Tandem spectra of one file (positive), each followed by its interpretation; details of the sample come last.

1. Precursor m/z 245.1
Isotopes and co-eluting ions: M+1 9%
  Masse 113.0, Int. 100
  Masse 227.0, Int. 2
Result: Best ion formula, uncertain: C9H13N2O6+. This scan alone may not settle the call. It comes off at 11.7 min. Energy setting: 35.

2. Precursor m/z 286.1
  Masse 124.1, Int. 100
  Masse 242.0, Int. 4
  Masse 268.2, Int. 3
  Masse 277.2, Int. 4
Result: Best ion formula, uncertain: C11H16N3O6+. This ion alone may not settle the call. Estimated probability 0.70. It comes off at 11.6 min. Energy setting: 35.

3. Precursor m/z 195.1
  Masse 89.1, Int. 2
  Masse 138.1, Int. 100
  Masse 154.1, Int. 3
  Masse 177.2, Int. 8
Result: Best ion formula, uncertain: C8H11N4O2+. This scan alone may not settle the call. It comes off at 11.5 min. Energy setting: 35.

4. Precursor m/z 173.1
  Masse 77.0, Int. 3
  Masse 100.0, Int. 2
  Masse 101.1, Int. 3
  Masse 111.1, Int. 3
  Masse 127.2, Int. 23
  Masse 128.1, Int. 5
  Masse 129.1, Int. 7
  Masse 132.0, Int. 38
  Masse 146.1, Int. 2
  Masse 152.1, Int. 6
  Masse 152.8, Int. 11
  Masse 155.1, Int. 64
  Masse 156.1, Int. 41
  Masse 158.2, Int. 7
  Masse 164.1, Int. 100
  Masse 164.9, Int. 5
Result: Best ion formula, uncertain: C8H17N2O2+. This scan alone may not settle the call. It comes off at 11.6 min. Energy setting: 35.

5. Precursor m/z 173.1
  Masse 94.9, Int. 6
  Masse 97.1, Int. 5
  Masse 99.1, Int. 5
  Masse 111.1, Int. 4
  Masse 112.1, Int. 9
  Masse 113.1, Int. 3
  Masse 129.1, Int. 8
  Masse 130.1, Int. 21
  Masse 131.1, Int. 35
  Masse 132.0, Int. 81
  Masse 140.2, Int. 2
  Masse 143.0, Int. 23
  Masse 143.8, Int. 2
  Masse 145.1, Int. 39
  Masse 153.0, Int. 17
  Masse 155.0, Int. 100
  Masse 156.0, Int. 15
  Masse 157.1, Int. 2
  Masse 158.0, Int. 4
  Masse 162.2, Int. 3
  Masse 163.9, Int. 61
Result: Best ion formula, uncertain: C8H17N2O2+. This ion alone may not settle the call. It comes off at 11.8 min. Energy setting: 35.

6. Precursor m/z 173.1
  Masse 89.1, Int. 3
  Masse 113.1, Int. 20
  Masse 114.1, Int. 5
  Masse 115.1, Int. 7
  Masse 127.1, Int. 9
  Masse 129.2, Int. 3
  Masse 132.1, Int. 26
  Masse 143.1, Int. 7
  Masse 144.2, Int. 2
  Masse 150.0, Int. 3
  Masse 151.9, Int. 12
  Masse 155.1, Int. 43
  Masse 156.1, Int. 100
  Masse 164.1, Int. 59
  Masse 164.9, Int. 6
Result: Best ion formula, uncertain: C8H17N2O2+. This scan alone may not settle the call. It comes off at 11.5 min. Energy setting: 35.

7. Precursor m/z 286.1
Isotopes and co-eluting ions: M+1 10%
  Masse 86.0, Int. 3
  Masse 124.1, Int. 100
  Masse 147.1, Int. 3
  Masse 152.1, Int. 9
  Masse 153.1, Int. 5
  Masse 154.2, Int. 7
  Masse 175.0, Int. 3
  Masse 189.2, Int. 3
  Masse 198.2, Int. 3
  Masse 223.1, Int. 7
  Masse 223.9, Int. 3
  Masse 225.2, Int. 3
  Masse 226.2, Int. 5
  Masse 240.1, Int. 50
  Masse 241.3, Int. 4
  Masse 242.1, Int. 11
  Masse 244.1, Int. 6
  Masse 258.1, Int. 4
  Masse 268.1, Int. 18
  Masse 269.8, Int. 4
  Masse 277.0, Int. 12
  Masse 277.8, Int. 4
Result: Best ion formula, uncertain: C11H16N3O6+. This ion alone may not settle the call. Estimated probability 0.70. It comes off at 11.8 min. Energy setting: 35.

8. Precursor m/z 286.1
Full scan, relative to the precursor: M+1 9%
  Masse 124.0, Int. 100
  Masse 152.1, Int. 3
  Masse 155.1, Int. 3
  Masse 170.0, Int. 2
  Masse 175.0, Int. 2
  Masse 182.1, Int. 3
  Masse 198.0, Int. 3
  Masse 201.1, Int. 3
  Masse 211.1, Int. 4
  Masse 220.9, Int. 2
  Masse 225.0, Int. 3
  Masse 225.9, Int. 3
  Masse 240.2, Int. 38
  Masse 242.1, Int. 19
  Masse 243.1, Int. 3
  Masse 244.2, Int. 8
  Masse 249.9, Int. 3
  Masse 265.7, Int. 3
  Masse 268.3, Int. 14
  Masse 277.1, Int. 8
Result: Best ion formula, uncertain: C11H16N3O6+. This ion alone may not settle the call. It comes off at 11.8 min. Energy setting: 35.

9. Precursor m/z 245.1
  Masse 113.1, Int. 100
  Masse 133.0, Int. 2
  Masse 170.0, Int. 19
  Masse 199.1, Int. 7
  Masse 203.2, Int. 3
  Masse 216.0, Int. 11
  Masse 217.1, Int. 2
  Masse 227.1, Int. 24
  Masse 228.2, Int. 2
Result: The ion is C9H13N2O6+. This scan alone may not settle the call. It comes off at 11.8 min. Energy setting: 35.

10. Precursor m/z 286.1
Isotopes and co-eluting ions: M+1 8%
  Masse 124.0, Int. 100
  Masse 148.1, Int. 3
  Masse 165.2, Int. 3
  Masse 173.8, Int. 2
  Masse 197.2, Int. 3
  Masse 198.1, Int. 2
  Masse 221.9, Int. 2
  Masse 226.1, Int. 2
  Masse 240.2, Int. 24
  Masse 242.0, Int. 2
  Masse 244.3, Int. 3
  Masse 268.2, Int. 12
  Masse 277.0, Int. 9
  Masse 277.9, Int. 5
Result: Best ion formula, uncertain: C11H16N3O6+. This ion alone may not settle the call. Estimated probability 0.71. It comes off at 11.7 min. Energy setting: 35.

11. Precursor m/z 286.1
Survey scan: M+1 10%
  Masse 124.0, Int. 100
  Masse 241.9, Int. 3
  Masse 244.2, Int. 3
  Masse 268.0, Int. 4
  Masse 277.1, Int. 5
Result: Best ion formula, uncertain: C11H16N3O6+. This ion alone may not settle the call. It comes off at 11.7 min. Energy setting: 35.

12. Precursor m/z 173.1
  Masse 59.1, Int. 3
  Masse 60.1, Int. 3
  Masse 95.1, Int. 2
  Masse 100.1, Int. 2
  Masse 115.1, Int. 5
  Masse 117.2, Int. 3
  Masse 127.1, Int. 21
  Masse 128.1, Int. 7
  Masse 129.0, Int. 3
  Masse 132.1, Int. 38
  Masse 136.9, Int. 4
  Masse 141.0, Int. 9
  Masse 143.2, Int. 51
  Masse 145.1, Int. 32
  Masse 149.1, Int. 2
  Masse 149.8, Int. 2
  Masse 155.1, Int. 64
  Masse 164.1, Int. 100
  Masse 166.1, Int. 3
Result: Best ion formula, uncertain: C8H17N2O2+. This scan alone may not settle the call. It comes off at 11.6 min. Energy setting: 35.

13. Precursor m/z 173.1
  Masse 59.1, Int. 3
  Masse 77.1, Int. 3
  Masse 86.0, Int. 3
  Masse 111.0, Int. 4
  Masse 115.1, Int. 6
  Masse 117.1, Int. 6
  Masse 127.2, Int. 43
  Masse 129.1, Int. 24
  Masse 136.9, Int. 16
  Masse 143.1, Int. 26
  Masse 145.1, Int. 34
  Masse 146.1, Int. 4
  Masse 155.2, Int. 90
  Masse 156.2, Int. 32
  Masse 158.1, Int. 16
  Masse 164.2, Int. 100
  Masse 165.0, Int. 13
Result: Best ion formula, uncertain: C8H17N2O2+. This ion alone may not settle the call. It comes off at 11.6 min. Energy setting: 35.

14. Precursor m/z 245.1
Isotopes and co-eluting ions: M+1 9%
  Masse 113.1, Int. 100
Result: Best ion formula, uncertain: C9H13N2O6+. This scan alone may not settle the call. It comes off at 11.7 min. Energy setting: 35.

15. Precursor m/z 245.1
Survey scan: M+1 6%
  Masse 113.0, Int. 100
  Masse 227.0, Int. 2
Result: Best ion formula, uncertain: C9H13N2O6+. Estimated probability 0.72. It comes off at 11.8 min. Energy setting: 35.

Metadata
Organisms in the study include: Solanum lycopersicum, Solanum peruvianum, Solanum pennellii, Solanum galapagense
Instrument: LTQ-FT (Thermo Fisher Scientific)
Run details: cultivar: LA1408; organism: Solanum galapagense; tissue: fruit
Dataset: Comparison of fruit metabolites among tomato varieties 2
